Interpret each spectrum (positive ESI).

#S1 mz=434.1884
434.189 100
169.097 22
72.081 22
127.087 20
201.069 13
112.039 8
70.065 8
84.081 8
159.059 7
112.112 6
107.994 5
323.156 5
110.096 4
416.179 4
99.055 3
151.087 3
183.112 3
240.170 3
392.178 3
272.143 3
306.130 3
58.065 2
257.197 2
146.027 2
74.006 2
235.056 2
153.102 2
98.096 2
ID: C17H32N5O4S2+; most likely C17H31N5O4S2 as [M+H]+. No structure assigned. (p = 0.85). Observed at 63 s.
Annotated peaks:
  58.065: C3H8N+
  70.065: C4H8N+
  72.081: C4H10N+
  74.006: C2H4NS+
  84.081: C5H10N+
  98.096: C6H12N+
  99.055: C4H7N2O+
  107.994: C2H6NS2+
  110.096: C7H12N+
  112.039: C5H6NO2+
  112.112: C7H14N+
  127.087: C6H11N2O+
  146.027: C5H8NO2S+
  151.087: C8H11N2O+
  153.102: C8H13N2O+
  159.059: C6H11N2OS+
  169.097: C8H13N2O2+
  183.112: C9H15N2O2+
  235.056: C8H15N2O2S2+
  240.170: C12H22N3O2+
  257.197: C12H25N4O2+
  272.143: C12H22N3O2S+
  306.130: C12H24N3O2S2+
  323.156: C12H27N4O2S2+
  392.178: C15H30N5O3S2+
  416.179: C17H30N5O3S2+
  434.189: precursor

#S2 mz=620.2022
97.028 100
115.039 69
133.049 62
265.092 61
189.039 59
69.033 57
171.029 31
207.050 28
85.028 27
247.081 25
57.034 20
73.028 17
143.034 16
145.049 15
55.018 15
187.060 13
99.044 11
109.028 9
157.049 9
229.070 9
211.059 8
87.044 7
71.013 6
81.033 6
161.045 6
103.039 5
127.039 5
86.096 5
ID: C22H38NO19+; most likely C22H34O19 as [M+NH4]+. No structure assigned. (p = 0.84). Observed at 64 s.
Ranked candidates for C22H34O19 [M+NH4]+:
  Ribocitrin, O=C(O)CCC(CC(=O)O)(OC1OC(CO)C(OC2OC(CO)C(O)C2OC2OC(CO)C(O)C2O)C1O)C(=O)O: 0.43
  O=C(O)CCC(CC(=O)O)(OC1OC(CO)C(OC2OC(CO)C(O)C2O)C1OC1OC(CO)C(O)C1O)C(=O)O: 0.11
  other: 0.46
Annotated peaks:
  55.018: C3H3O+
  57.034: C3H5O+
  69.033: C4H5O+
  71.013: C3H3O2+
  73.028: C3H5O2+
  81.033: C5H5O+
  85.028: C4H5O2+
  87.044: C4H7O2+
  97.028: C5H5O2+
  99.044: C5H7O2+
  103.039: C4H7O3+
  109.028: C6H5O2+
  115.039: C5H7O3+
  127.039: C6H7O3+
  133.049: C5H9O4+
  143.034: C6H7O4+
  145.049: C6H9O4+
  157.049: C7H9O4+
  161.045: C6H9O5+
  171.029: C7H7O5+
  187.060: C8H11O5+
  189.039: C7H9O6+
  207.050: C7H11O7+
  211.059: C10H11O5+
  229.070: C10H13O6+
  247.081: C10H15O7+
  265.092: C10H17O8+

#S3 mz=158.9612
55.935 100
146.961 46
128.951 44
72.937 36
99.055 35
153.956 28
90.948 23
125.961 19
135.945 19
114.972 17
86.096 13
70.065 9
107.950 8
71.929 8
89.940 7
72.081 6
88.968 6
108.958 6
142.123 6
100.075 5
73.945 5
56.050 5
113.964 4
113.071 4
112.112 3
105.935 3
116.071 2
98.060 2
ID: Reads as inorganic or metal-containing ion. (p = 0.80). Observed at 65 s.

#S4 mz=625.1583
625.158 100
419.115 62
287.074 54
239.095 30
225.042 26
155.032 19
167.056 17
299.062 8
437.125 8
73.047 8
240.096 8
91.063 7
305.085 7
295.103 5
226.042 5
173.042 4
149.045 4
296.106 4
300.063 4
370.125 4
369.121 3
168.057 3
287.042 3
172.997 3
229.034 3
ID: Tentative composition C22H34NaO19+. (p = 0.61). Observed at 66 s.
Ranked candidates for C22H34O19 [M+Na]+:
  Ribocitrin, O=C(O)CCC(CC(=O)O)(OC1OC(CO)C(OC2OC(CO)C(O)C2OC2OC(CO)C(O)C2O)C1O)C(=O)O: 0.50
  other: 0.50
Annotated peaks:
  149.045: C5H9O5+
  155.032: C5H8NaO4+
  167.056: C5H11O6+
  173.042: C5H10NaO5+
  229.034: C9H9O7+
  287.074: C10H16NaO8+
  295.103: C11H19O9+
  299.062: C9H15O11+
  305.085: C10H18NaO9+
  419.115: C15H24NaO12+
  437.125: C15H26NaO13+
  625.158: precursor

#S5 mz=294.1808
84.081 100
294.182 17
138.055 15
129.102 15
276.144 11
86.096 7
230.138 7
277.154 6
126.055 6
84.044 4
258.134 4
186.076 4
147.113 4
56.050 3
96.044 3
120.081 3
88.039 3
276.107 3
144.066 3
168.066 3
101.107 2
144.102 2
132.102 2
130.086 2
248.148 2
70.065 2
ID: [M+H]+ of C15H23N3O3; probably Lysylphenylalanine, NCCCCC(N)C(=O)NC(Cc1ccccc1)C(=O)O or a near isomer. Class: Carboxylic acids and derivatives. (p = 0.74). Observed at 66 s.
Ranked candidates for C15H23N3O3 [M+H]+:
  Lysylphenylalanine, NCCCCC(N)C(=O)NC(Cc1ccccc1)C(=O)O: 0.74
  other: 0.26
Annotated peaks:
  84.044: C4H6NO+
  84.081: C5H10N+
  86.096: C5H12N+
  126.055: C6H8NO2+
  129.102: C6H13N2O+
  138.055: C7H8NO2+
  277.154: C15H21N2O3+
  294.182: precursor

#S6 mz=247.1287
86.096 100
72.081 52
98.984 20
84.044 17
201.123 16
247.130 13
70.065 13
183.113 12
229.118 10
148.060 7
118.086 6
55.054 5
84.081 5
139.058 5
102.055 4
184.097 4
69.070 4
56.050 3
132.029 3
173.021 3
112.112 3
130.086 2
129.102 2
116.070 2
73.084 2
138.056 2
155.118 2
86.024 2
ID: C10H19N2O5+; most likely C10H18N2O5 as [M+H]+. No structure assigned. Class: Carboxylic acids and derivatives. (p = 0.96). Observed at 67 s.
Ranked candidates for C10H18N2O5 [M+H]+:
  Ile-Asp, CCC(C)C(N)C(=O)NC(CC(=O)O)C(=O)O: 0.13
  Leu-Asp, CC(C)CC(N)C(=O)NC(CC(=O)O)C(=O)O: 0.11
  Asp-Ile, CCC(C)C(NC(=O)C(N)CC(=O)O)C(=O)O: 0.07
  other: 0.69
Annotated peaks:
  55.054: C4H7+
  70.065: C4H8N+
  72.081: C4H10N+
  84.044: C4H6NO+
  84.081: C5H10N+
  86.096: C5H12N+
  102.055: C4H8NO2+
  118.086: C5H12NO2+
  148.060: C5H10NO4+
  183.113: C9H15N2O2+
  184.097: C9H14NO3+
  201.123: C9H17N2O3+
  229.118: C10H17N2O4+
  247.130: precursor

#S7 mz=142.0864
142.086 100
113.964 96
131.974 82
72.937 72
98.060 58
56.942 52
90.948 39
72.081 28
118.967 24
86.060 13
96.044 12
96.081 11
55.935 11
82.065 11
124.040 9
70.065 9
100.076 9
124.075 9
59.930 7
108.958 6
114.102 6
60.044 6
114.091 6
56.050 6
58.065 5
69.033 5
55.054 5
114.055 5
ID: Composition C7H12NO2+; not identified further. Much of the strong signal is not assigned to this ion. Observed at 68 s.

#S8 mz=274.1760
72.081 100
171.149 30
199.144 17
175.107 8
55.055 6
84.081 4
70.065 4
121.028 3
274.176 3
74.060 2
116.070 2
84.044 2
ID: [M+H]+ of C12H23N3O4; a weak lead is Val-Val-Gly, CC(C)C(N)C(=O)NC(C(=O)NCC(=O)O)C(C)C or something close to it. (p = 0.59). Observed at 70 s.
Ranked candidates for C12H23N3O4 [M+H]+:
  Val-Val-Gly, CC(C)C(N)C(=O)NC(C(=O)NCC(=O)O)C(C)C: 0.59
  other: 0.41
Annotated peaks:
  55.055: C4H7+
  72.081: C4H10N+
  84.081: C5H10N+
  171.149: C9H19N2O+
  175.107: C7H15N2O3+
  199.144: C10H19N2O2+
  274.176: precursor

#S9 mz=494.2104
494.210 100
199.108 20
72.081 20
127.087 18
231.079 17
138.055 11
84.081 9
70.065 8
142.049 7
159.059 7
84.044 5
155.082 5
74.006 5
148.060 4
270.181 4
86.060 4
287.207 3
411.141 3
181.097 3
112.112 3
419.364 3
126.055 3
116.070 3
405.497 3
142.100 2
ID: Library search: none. Tentative formulas, best first: C27H32N3O4S+, score 0.36. Low-mass fragments fit 155.082 C7H11N2O2+, 142.049 C6H8NO3+, 138.055 C7H8NO2+, 127.087 C6H11N2O+, 126.055 C6H8NO2+, 116.070 C5H10NO2+, 112.112 C7H14N+, 86.060 C4H8NO+, 84.081 C5H10N+, 84.044 C4H6NO+, 72.081 C4H10N+, 70.065 C4H8N+. Observed at 70 s.

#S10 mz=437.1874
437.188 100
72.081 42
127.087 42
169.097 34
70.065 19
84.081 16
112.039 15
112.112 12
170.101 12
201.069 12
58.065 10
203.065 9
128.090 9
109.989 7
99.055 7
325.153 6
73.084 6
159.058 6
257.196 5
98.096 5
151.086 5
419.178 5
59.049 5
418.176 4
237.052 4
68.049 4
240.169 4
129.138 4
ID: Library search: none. Formula: undetermined. Low-mass fragments fit 169.097 C8H13N2O2+, 151.086 C8H11N2O+, 129.138 C7H17N2+, 127.087 C6H11N2O+, 112.112 C7H14N+, 112.039 C5H6NO2+, 99.055 C4H7N2O+, 98.096 C6H12N+, 84.081 C5H10N+, 72.081 C4H10N+, 70.065 C4H8N+, 68.049 C4H6N+, 59.049 C3H7O+, 58.065 C3H8N+. Observed at 71 s.

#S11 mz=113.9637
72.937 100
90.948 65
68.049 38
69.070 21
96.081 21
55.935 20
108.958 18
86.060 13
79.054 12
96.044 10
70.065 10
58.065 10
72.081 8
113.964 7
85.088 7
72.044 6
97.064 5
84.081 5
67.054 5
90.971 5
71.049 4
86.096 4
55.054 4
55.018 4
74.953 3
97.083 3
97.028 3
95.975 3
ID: Likely iron adduct ion: FeC2H4NO+. (p = 0.97). Observed at 72 s.

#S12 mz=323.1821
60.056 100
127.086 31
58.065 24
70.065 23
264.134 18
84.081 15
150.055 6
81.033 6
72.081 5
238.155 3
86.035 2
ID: Tentative composition C14H23N6O3+. (p = 0.58). Observed at 72 s.
Annotated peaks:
  58.065: C3H8N+
  70.065: C4H8N+
  72.081: C4H10N+
  81.033: C5H5O+
  84.081: C5H10N+
  127.086: C6H11N2O+
  150.055: C8H8NO2+
  264.134: C13H18N3O3+

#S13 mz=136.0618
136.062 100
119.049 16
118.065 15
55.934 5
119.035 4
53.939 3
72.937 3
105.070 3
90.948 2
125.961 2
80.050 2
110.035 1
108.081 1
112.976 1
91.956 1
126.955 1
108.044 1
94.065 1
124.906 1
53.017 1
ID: Tentative composition C5H6N5+. Observed at 74 s.

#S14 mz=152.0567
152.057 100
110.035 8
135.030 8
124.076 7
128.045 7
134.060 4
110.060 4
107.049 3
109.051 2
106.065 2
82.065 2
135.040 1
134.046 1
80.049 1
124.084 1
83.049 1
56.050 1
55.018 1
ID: Composition C5H6N5O+; not identified further. Observed at 77 s.

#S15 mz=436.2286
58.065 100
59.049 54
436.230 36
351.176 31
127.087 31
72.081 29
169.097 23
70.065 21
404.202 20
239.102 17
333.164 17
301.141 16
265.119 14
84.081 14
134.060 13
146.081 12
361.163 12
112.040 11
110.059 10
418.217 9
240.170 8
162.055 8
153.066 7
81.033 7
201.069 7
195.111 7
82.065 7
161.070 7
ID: C19H30N7O5+; most likely C19H29N7O5 as [M+H]+. No structure assigned. This scan alone may not settle the call. (p = 0.72). Observed at 84 s.
Annotated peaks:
  58.065: C3H8N+
  59.049: C3H7O+
  70.065: C4H8N+
  72.081: C4H10N+
  81.033: C5H5O+
  82.065: C5H8N+
  84.081: C5H10N+
  110.059: C6H8NO+
  112.040: C5H6NO2+
  127.087: C6H11N2O+
  134.060: C8H8NO+
  146.081: C6H12NO3+
  153.066: C7H9N2O2+
  161.070: C9H9N2O+
  162.055: C9H8NO2+
  169.097: C8H13N2O2+
  239.102: C11H15N2O4+
  240.170: C12H22N3O2+
  265.119: C13H17N2O4+
  301.141: C14H17N6O2+
  436.230: precursor

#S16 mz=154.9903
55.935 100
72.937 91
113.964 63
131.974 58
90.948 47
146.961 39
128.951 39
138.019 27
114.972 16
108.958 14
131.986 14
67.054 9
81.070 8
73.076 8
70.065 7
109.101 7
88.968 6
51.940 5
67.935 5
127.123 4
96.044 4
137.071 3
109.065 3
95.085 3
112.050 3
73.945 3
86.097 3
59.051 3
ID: Reads as inorganic or metal-containing ion. (p = 0.80). Observed at 87 s.

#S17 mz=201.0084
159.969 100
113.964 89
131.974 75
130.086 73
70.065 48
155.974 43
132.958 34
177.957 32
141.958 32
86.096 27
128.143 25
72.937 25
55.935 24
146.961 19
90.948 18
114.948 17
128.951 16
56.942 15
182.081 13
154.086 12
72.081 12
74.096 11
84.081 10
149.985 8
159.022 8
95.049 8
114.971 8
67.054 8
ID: Reads as inorganic or metal-containing ion. (p = 0.80). Observed at 90 s.

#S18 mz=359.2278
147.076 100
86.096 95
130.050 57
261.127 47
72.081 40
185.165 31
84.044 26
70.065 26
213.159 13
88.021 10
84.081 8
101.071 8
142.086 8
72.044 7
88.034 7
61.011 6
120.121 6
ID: C16H31N4O5+; most likely C16H30N4O5 as [M+H]+. No structure assigned. (p = 0.97). Observed at 98 s.
Ranked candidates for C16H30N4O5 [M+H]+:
  Val-Leu-Gln, CC(C)CC(NC(=O)C(N)C(C)C)C(=O)NC(CCC(N)=O)C(=O)O: 0.21
  Val-Ile-Gln, CCC(C)C(NC(=O)C(N)C(C)C)C(=O)NC(CCC(N)=O)C(=O)O: 0.12
  other: 0.67
Annotated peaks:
  70.065: C4H8N+
  72.044: C3H6NO+
  72.081: C4H10N+
  84.044: C4H6NO+
  84.081: C5H10N+
  86.096: C5H12N+
  101.071: C4H9N2O+
  130.050: C5H8NO3+
  142.086: C7H12NO2+
  147.076: C5H11N2O3+
  185.165: C10H21N2O+
  213.159: C11H21N2O2+

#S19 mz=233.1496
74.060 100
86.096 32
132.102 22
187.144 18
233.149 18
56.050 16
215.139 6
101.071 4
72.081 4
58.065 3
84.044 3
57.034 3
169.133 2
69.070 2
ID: C10H21N2O4+; most likely C10H20N2O4 as [M+H]+. No structure assigned. (p = 0.99). Observed at 104 s.
Ranked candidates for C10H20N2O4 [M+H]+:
  Threonylleucine, CC(C)CC(NC(=O)C(N)C(C)O)C(=O)O: 0.30
  Thr-Ile, CCC(C)C(NC(=O)C(N)C(C)O)C(=O)O: 0.10
  other: 0.60
Annotated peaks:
  56.050: C3H6N+
  72.081: C4H10N+
  74.060: C3H8NO+
  86.096: C5H12N+
  101.071: C4H9N2O+
  132.102: C6H14NO2+
  187.144: C9H19N2O2+
  215.139: C10H19N2O3+
  233.149: precursor

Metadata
Sample origin: Mus musculus
MS platform: Q Exactive
Genotype: heterozygous Baat knockout
Material: feces
Extract: 70% methanol
Title: BAAT knockout mouse metabolome
Keywords: Mouse, bile acid, BAAT
